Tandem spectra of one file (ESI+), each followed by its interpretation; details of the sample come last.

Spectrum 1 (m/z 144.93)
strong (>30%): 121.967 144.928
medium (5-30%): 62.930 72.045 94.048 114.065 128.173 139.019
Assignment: Likely inorganic or metal-containing ion. Elutes at 17.9 min.

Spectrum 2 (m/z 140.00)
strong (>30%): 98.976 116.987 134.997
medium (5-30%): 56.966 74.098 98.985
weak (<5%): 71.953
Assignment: Likely inorganic or metal-containing ion. Elutes at 18.0 min.

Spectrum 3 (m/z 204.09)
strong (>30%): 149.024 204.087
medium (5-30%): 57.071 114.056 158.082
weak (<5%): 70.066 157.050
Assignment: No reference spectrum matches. Formula: undetermined. Elutes at 18.1 min.

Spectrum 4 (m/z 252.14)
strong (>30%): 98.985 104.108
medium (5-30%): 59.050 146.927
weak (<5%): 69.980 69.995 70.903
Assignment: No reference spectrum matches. Formula: undetermined. By mass alone: 104.108 C5H14NO+, 59.050 C3H7O+. Elutes at 18.1 min.

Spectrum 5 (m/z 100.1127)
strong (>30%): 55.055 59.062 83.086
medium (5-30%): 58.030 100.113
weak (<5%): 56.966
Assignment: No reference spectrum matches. Formula: undetermined. By mass alone: 83.086 C6H11+. Elutes at 18.1 min.

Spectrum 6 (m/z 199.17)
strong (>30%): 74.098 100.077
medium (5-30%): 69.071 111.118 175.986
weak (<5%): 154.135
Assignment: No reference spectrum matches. Formula: undetermined. By mass alone: 111.118 C8H15+. Elutes at 18.1 min.

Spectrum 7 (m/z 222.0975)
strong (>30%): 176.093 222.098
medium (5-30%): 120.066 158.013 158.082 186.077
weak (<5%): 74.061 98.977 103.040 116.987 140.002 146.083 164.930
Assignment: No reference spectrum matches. Formula: undetermined. By mass alone: 158.082 C7H12NO3+, 120.066 C4H10NO3+, 103.040 C4H7O3+. Elutes at 18.2 min.

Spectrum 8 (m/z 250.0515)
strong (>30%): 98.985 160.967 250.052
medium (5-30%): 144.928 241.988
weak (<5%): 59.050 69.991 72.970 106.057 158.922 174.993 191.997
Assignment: Likely inorganic or metal-containing ion. Elutes at 18.2 min.

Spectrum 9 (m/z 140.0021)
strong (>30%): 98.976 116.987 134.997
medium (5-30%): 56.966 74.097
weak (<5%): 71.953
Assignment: Likely inorganic or metal-containing ion. Elutes at 18.2 min.

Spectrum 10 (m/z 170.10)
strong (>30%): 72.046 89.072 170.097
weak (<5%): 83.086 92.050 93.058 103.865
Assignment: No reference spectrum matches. Formula: undetermined. By mass alone: 83.086 C6H11+. Elutes at 18.2 min.

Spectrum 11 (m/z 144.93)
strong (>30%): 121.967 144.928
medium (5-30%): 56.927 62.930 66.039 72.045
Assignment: Likely inorganic or metal-containing ion. This scan alone may not settle the call. Elutes at 18.3 min.

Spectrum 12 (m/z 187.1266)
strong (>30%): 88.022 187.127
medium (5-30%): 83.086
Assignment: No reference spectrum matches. Formula: undetermined. By mass alone: 83.086 C6H11+. Elutes at 18.3 min.

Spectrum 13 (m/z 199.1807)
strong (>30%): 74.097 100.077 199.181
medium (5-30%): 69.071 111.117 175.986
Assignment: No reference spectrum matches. Formula: undetermined. By mass alone: 111.117 C8H15+, 100.077 C5H10NO+, 74.097 C4H12N+. Elutes at 18.3 min.

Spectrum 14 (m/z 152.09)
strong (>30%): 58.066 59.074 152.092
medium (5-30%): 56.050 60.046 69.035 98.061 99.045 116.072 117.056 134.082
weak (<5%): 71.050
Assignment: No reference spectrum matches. Formula: undetermined. Elutes at 18.3 min.

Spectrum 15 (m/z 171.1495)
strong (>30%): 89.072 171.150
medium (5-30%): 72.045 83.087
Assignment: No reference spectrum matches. Formula: undetermined. By mass alone: 89.072 C3H9N2O+, 83.087 C6H11+. Elutes at 18.4 min.

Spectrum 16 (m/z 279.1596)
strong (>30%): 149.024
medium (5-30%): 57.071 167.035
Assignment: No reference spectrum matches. Formula: undetermined. Elutes at 18.4 min.

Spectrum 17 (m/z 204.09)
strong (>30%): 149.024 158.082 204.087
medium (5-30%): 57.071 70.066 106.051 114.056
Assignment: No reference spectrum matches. Formula: undetermined. Elutes at 18.4 min.

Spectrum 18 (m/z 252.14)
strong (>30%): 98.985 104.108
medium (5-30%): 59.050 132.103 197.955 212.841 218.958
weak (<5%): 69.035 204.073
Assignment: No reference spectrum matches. Formula: undetermined. By mass alone: 132.103 C6H14NO2+, 104.108 C5H14NO+. Elutes at 18.5 min.

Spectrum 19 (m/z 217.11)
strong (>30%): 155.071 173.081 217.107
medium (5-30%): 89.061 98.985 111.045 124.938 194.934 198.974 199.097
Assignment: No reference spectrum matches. Formula: undetermined. By mass alone: 155.071 C8H11O3+. Elutes at 18.5 min.

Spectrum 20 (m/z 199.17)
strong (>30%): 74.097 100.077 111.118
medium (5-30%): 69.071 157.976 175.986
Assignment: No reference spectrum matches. Formula: undetermined. By mass alone: 111.118 C8H15+. Elutes at 18.5 min.

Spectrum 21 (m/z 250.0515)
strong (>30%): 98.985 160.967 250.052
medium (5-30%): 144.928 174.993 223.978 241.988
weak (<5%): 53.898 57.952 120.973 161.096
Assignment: Likely inorganic or metal-containing ion. Elutes at 18.5 min.

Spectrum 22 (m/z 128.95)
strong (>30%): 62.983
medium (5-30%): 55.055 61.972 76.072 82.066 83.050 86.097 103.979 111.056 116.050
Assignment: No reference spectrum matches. Formula: undetermined. Elutes at 18.5 min.

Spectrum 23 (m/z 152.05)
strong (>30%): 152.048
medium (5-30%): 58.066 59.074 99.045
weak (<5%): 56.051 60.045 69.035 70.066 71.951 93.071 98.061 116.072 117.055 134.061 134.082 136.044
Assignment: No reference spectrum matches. Formula: undetermined. By mass alone: 116.072 C5H10NO2+. Elutes at 18.6 min.

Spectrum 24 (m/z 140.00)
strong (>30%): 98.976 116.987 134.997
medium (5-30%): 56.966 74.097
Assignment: Likely inorganic or metal-containing ion. Elutes at 18.6 min.

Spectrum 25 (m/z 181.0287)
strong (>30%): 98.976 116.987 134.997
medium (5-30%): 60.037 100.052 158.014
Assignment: Likely inorganic or metal-containing ion. Elutes at 18.6 min.

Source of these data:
Organism: Pseudomonas_sp
Acquired on: Q Exactive
Preparation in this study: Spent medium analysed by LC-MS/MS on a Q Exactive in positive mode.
This injection: material: spent medium; strain: URHB0015; method: Q Exactive, positive mode, LC-MS/MS; treatment: bacterial isolate incubation in plant exudates
Project: Avena isolates exudates uptake
Keywords: Avena, isolates, exudates, uptake
MassIVE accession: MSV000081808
